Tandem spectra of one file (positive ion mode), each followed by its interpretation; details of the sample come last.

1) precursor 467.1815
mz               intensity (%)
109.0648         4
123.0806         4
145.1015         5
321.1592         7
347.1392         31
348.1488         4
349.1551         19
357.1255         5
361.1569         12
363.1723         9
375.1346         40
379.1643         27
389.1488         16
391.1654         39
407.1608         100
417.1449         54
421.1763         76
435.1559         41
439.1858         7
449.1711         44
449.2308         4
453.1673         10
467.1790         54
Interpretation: Ranked ion formulas (unconfirmed): C21H33NaO8P+ 0.10. Mass differences fit H2O to 449.1711, CH4O to 435.1559, CH2O2 to 421.1763, C2H4O2 to 407.1608. It comes off at 489 s.

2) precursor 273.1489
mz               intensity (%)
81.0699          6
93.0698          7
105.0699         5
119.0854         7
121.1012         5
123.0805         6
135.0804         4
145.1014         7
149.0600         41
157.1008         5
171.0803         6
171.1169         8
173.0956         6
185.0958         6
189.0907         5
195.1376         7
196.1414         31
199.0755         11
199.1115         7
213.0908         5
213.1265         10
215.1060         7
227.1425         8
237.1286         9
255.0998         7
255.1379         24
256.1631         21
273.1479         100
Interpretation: Ion formula probably C17H21O3+. May be an in-source fragment. (p = 0.89). It comes off at 500 s.
Fragment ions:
81.0699 C6H9+ (loss of C11H12O3)
93.0698 C7H9+ (loss of C10H12O3)
105.0699 C8H9+ (loss of C9H12O3)
119.0854 C9H11+ (loss of C8H10O3)
121.1012 C9H13+ (loss of C8H8O3)
123.0805 C8H11O+ (loss of C9H10O2)
135.0804 C9H11O+ (loss of C8H10O2)
145.1014 C11H13+ (loss of C6H8O3)
149.0600 C9H9O2+ (loss of C8H12O)
157.1008 C12H13+ (loss of C5H8O3)
171.0803 C12H11O+ (loss of C5H10O2)
171.1169 C13H15+ (loss of C4H6O3)
173.0956 C12H13O+ (loss of C5H8O2)
185.0958 C13H13O+ (loss of C4H8O2)
189.0907 C12H13O2+ (loss of C5H8O)
199.0755 C13H11O2+ (loss of C4H10O)
199.1115 C14H15O+ (loss of C3H6O2)
213.0908 C14H13O2+ (loss of C3H8O)
215.1060 C14H15O2+ (loss of C3H6O)
227.1425 C16H19O+ (loss of CH2O2)
237.1286 C17H17O+ (loss of 2 H2O)
255.1379 C17H19O2+ (loss of H2O)
273.1479 C17H21O3+ (precursor)

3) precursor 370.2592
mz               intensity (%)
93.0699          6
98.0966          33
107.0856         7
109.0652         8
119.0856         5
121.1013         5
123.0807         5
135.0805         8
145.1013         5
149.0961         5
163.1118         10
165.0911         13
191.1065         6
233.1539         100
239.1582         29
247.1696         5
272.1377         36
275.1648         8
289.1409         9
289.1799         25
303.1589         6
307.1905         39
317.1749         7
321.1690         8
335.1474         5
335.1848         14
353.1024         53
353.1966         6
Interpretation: Ion formula probably C20H36NO5+. Much of the strong signal is not assigned to this ion. It comes off at 512 s.

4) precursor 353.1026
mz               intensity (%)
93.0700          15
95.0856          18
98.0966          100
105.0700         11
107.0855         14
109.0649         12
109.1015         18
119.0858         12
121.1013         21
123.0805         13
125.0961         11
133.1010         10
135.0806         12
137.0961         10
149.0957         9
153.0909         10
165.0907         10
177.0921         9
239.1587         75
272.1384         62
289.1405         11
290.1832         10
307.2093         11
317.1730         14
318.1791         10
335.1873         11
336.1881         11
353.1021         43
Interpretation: Fragments with one fitting formula: 137.0961 C9H13O+, 135.0806 C9H11O+, 133.1010 C10H13+, 125.0961 C8H13O+, 123.0805 C8H11O+, 121.1013 C9H13+, 119.0858 C9H11+, 109.1015 C8H13+, 109.0649 C7H9O+, 107.0855 C8H11+, 105.0700 C8H9+, 98.0966 C6H12N+, 95.0856 C7H11+, 93.0700 C7H9+. It comes off at 514 s.

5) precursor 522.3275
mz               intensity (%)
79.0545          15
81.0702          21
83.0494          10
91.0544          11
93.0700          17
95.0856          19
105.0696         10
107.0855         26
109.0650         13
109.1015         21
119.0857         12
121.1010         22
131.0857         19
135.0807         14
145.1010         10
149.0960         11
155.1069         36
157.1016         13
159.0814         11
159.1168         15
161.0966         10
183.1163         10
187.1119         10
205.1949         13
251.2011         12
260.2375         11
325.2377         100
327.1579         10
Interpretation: Ion C25H48NO10+, likely [M+NH4]+ of C25H44O10; structure open. (p = 0.75). It comes off at 520 s.
Fragment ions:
79.0545 C6H7+
81.0702 C6H9+
83.0494 C5H7O+
91.0544 C7H7+
93.0700 C7H9+
95.0856 C7H11+
105.0696 C8H9+
107.0855 C8H11+
109.0650 C7H9O+
109.1015 C8H13+
119.0857 C9H11+
121.1010 C9H13+
131.0857 C10H11+
135.0807 C9H11O+
145.1010 C11H13+
149.0960 C10H13O+
155.1069 C9H15O2+
157.1016 C12H13+
159.0814 C11H11O+
159.1168 C12H15+
161.0966 C11H13O+
183.1163 C14H15+
187.1119 C13H15O+
205.1949 C15H25+
251.2011 C16H27O2+
260.2375 C18H30N+
325.2377 C19H33O4+ (loss of C6H15NO6)

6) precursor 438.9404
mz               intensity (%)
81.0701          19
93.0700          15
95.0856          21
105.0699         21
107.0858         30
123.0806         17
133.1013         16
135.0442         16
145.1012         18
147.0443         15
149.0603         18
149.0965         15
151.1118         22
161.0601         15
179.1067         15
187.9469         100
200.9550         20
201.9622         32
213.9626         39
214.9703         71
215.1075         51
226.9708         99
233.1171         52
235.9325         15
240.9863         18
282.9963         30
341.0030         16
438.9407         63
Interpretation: Fragments with one fitting formula: 151.1118 C10H15O+, 149.0965 C10H13O+, 145.1012 C11H13+, 133.1013 C10H13+, 123.0806 C8H11O+, 107.0858 C8H11+, 105.0699 C8H9+, 95.0856 C7H11+, 93.0700 C7H9+, 81.0701 C6H9+. It comes off at 555 s.

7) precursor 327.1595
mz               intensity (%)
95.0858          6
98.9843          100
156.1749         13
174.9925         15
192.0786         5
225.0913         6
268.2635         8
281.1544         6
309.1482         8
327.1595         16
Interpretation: Ion formula probably C20H23O4+. Much of the strong signal is not assigned to this ion. It comes off at 558 s.

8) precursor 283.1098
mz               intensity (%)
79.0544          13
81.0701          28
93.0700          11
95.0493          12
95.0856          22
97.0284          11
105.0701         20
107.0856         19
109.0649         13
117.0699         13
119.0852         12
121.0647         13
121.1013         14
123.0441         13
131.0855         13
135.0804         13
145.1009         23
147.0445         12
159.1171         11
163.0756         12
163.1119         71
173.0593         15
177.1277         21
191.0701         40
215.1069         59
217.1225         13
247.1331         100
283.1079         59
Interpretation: Ranked ion formulas (unconfirmed): C15H20ClO3+ 0.17. Mass differences fit HCl to 247.1331. Fragments with one fitting formula: 163.1119 C11H15O+, 159.1171 C12H15+, 145.1009 C11H13+, 135.0804 C9H11O+, 131.0855 C10H11+, 123.0441 C7H7O2+, 121.1013 C9H13+, 121.0647 C8H9O+, 119.0852 C9H11+, 117.0699 C9H9+, 109.0649 C7H9O+, 107.0856 C8H11+, 105.0701 C8H9+, 97.0284 C5H5O2+, 95.0856 C7H11+, 95.0493 C6H7O+, 93.0700 C7H9+, 81.0701 C6H9+, 79.0544 C6H7+. It comes off at 559 s.

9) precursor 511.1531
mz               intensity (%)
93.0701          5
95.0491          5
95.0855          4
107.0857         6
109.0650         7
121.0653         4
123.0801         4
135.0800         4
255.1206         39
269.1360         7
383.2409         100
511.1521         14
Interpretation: Fragments with one fitting formula: 109.0650 C7H9O+, 107.0857 C8H11+, 95.0491 C6H7O+, 93.0701 C7H9+. It comes off at 560 s.

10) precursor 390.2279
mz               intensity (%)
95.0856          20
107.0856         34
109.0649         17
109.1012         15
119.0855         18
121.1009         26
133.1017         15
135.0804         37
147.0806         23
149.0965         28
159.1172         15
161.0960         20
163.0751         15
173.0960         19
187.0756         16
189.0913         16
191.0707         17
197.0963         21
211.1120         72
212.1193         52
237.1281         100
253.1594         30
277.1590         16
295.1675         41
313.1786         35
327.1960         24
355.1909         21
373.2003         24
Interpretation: Ion C22H32NO5+, likely [M+NH4]+ of C22H28O5; structure open. (p = 0.90). It comes off at 578 s.
Fragment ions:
95.0856 C7H11+
107.0856 C8H11+
109.0649 C7H9O+
109.1012 C8H13+
119.0855 C9H11+
121.1009 C9H13+
133.1017 C10H13+
135.0804 C9H11O+
147.0806 C10H11O+
149.0965 C10H13O+
159.1172 C12H15+
161.0960 C11H13O+
163.0751 C10H11O2+
173.0960 C12H13O+
187.0756 C12H11O2+
189.0913 C12H13O2+
191.0707 C11H11O3+ (loss of C11H21NO2)
197.0963 C14H13O+ (loss of C8H19NO4)
211.1120 C15H15O+ (loss of C7H17NO4)
212.1193 C15H16O+•
253.1594 C18H21O+ (loss of C4H11NO4)
277.1590 C20H21O+ (loss of C2H11NO4)
327.1960 C21H27O3+ (loss of CH5NO2)
355.1909 C22H27O4+ (loss of H2O + NH3)
373.2003 C22H29O5+ (loss of NH3)

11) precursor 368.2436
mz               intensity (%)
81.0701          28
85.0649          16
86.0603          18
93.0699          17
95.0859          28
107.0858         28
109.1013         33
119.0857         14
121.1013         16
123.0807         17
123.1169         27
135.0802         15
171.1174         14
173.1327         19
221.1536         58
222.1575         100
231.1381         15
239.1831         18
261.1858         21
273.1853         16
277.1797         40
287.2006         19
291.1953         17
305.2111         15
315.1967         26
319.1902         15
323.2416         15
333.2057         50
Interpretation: Ion formula probably C20H34NO5+. (p = 0.59). It comes off at 585 s.
Fragment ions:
81.0701 C6H9+
85.0649 C5H9O+
93.0699 C7H9+
95.0859 C7H11+
107.0858 C8H11+
109.1013 C8H13+
119.0857 C9H11+
121.1013 C9H13+
123.0807 C8H11O+
123.1169 C9H15+
135.0802 C9H11O+
171.1174 C13H15+ (loss of C7H19NO5)
173.1327 C13H17+ (loss of C7H17NO5)
221.1536 C14H21O2+ (loss of C6H13NO3)
261.1858 C17H25O2+ (loss of C3H9NO3)
273.1853 C18H25O2+ (loss of C2H9NO3)
277.1797 C17H25O3+ (loss of C3H9NO2)
287.2006 C19H27O2+ (loss of CH7NO3)
291.1953 C18H27O3+ (loss of C2H7NO2)
305.2111 C19H29O3+ (loss of CH5NO2)
315.1967 C20H27O3+ (loss of 2 H2O + NH3)
319.1902 C19H27O4+ (loss of CH7NO)
333.2057 C20H29O4+ (loss of H2O + NH3)

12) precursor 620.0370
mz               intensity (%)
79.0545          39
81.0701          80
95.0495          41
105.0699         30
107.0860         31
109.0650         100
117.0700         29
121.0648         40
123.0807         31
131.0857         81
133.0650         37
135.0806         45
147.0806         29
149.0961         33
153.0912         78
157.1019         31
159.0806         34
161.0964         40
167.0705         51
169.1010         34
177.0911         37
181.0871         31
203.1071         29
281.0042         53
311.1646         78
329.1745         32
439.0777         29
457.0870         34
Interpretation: Fragments with one fitting formula: 169.1010 C13H13+, 167.0705 C9H11O3+, 157.1019 C12H13+, 153.0912 C9H13O2+, 149.0961 C10H13O+, 135.0806 C9H11O+, 131.0857 C10H11+, 123.0807 C8H11O+, 121.0648 C8H9O+, 117.0700 C9H9+, 109.0650 C7H9O+, 107.0860 C8H11+, 105.0699 C8H9+, 95.0495 C6H7O+, 81.0701 C6H9+, 79.0545 C6H7+. It comes off at 585 s.

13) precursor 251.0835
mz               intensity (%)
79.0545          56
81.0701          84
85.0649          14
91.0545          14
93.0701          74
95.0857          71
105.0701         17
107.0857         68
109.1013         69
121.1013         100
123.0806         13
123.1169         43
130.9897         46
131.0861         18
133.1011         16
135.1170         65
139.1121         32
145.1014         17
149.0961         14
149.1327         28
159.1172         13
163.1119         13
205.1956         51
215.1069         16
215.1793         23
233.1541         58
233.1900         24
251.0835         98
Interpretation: Ranked ion formulas (unconfirmed): C14H16ClO2+ 0.70. If C14H16ClO2+: fragments: 215.1069 C14H15O2+, 163.1119 C11H15O+, 159.1172 C12H15+, 149.0961 C10H13O+, 145.1014 C11H13+, 135.1170 C10H15+, 133.1011 C10H13+, 131.0861 C10H11+, 130.9897 C5H4ClO2+, 123.0806 C8H11O+, 121.1013 C9H13+, 109.1013 C8H13+, 107.0857 C8H11+, 105.0701 C8H9+, 95.0857 C7H11+, 93.0701 C7H9+, 91.0545 C7H7+, 85.0649 C5H9O+, 81.0701 C6H9+, 79.0545 C6H7+. Mass differences fit HCl to 215.1069. It comes off at 607 s.

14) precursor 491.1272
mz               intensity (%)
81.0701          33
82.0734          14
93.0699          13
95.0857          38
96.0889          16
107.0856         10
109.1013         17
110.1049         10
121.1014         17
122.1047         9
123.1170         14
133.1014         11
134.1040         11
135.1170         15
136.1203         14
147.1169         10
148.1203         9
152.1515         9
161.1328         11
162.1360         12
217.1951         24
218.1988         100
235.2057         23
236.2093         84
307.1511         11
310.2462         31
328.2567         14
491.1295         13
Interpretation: Fragments with one fitting formula: 161.1328 C12H17+, 147.1169 C11H15+, 135.1170 C10H15+, 133.1014 C10H13+, 123.1170 C9H15+, 121.1014 C9H13+, 109.1013 C8H13+, 107.0856 C8H11+, 95.0857 C7H11+, 93.0699 C7H9+, 81.0701 C6H9+. It comes off at 607 s.

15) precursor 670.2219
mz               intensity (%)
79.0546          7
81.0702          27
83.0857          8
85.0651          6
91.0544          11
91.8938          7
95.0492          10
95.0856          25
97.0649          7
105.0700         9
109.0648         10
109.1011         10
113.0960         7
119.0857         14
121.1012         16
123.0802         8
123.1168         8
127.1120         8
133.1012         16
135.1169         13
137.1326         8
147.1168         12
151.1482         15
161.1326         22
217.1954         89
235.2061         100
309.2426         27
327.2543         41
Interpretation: Fragments with one fitting formula: 161.1326 C12H17+, 151.1482 C11H19+, 147.1168 C11H15+, 137.1326 C10H17+, 135.1169 C10H15+, 133.1012 C10H13+, 127.1120 C8H15O+, 123.1168 C9H15+, 123.0802 C8H11O+, 121.1012 C9H13+, 119.0857 C9H11+, 113.0960 C7H13O+, 109.1011 C8H13+, 109.0648 C7H9O+, 105.0700 C8H9+, 97.0649 C6H9O+, 95.0856 C7H11+, 95.0492 C6H7O+, 91.0544 C7H7+, 85.0651 C5H9O+, 83.0857 C6H11+, 81.0702 C6H9+, 79.0546 C6H7+. It comes off at 618 s.

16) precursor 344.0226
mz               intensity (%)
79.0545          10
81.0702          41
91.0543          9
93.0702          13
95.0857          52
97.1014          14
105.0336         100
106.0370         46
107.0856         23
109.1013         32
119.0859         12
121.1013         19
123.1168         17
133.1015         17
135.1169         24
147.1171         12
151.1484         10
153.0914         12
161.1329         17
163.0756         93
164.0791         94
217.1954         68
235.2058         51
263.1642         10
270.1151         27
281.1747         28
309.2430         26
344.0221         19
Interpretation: Fragments with one fitting formula: 135.1169 C10H15+, 133.1015 C10H13+, 123.1168 C9H15+, 121.1013 C9H13+, 119.0859 C9H11+, 109.1013 C8H13+, 107.0856 C8H11+, 97.1014 C7H13+, 95.0857 C7H11+, 93.0702 C7H9+, 91.0543 C7H7+, 81.0702 C6H9+, 79.0545 C6H7+. It comes off at 620 s.

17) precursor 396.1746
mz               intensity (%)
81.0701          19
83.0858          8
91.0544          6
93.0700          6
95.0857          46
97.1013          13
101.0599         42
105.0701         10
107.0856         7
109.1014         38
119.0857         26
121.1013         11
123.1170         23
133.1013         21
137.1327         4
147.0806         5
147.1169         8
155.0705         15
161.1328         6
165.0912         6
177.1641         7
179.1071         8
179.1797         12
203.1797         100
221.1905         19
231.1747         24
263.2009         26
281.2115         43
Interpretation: Fragments with one fitting formula: 165.0912 C10H13O2+, 161.1328 C12H17+, 155.0705 C8H11O3+, 147.1169 C11H15+, 133.1013 C10H13+, 123.1170 C9H15+, 121.1013 C9H13+, 119.0857 C9H11+, 109.1014 C8H13+, 107.0856 C8H11+, 105.0701 C8H9+, 101.0599 C5H9O2+, 97.1013 C7H13+, 95.0857 C7H11+, 93.0700 C7H9+, 91.0544 C7H7+, 83.0858 C6H11+, 81.0701 C6H9+. It comes off at 622 s.

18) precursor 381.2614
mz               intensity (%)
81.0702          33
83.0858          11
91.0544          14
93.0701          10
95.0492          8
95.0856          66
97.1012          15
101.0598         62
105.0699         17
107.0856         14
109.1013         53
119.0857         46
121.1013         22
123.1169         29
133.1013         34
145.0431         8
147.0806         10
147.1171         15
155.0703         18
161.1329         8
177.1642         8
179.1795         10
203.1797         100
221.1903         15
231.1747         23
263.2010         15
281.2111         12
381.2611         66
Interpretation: Fragments with one fitting formula: 161.1329 C12H17+, 155.0703 C8H11O3+, 147.1171 C11H15+, 133.1013 C10H13+, 123.1169 C9H15+, 121.1013 C9H13+, 119.0857 C9H11+, 109.1013 C8H13+, 107.0856 C8H11+, 105.0699 C8H9+, 101.0598 C5H9O2+, 97.1012 C7H13+, 95.0856 C7H11+, 95.0492 C6H7O+, 93.0701 C7H9+, 91.0544 C7H7+, 83.0858 C6H11+, 81.0702 C6H9+. It comes off at 622 s.

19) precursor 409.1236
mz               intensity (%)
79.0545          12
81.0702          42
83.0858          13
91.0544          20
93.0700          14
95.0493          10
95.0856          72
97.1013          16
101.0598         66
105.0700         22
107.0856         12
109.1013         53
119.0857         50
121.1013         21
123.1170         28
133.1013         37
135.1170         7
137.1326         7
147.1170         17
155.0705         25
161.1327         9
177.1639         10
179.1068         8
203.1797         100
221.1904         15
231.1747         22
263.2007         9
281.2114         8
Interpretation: Ranked ion formulas (unconfirmed): C21H26ClO4S+ 0.19. Fragments with one fitting formula: 161.1327 C12H17+, 155.0705 C8H11O3+, 147.1170 C11H15+, 137.1326 C10H17+, 135.1170 C10H15+, 133.1013 C10H13+, 123.1170 C9H15+, 121.1013 C9H13+, 119.0857 C9H11+, 109.1013 C8H13+, 107.0856 C8H11+, 105.0700 C8H9+, 101.0598 C5H9O2+, 97.1013 C7H13+, 95.0856 C7H11+, 95.0493 C6H7O+, 93.0700 C7H9+, 91.0544 C7H7+, 83.0858 C6H11+, 81.0702 C6H9+, 79.0545 C6H7+. Often a marker: 91.0544 (benzyl or tropylium); isomers are possible. It comes off at 630 s.

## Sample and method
Source given for the study: Ocean Environmental Samples
Acquired on: Q Exactive
Sample: method: Q Exactive LC-MS
Study: 220420 PlumesBlooms EnvMetabOrbi
